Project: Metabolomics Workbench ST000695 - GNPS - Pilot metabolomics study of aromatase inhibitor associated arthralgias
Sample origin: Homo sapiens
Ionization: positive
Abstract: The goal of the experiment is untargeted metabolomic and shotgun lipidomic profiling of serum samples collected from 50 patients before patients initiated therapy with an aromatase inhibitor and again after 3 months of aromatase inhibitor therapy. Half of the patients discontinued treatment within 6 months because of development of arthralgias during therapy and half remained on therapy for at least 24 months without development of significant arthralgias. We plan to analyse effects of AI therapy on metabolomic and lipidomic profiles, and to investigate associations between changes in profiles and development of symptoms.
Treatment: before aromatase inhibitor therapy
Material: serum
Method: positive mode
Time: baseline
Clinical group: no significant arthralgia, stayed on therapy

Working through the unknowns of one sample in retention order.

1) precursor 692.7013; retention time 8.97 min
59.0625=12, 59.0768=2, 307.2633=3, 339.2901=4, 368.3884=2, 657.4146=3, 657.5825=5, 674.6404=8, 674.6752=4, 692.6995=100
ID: Best ion formula, uncertain: C44H90N3O2+. Another ion of the same compound would help confirm this.

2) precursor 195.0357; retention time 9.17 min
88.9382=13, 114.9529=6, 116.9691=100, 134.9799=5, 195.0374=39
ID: Likely inorganic or metal-containing ion. (p = 0.80)

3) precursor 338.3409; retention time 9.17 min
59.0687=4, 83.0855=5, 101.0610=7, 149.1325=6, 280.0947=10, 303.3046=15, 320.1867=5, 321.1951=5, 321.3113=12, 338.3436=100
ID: Composition C22H44NO+; not identified further.
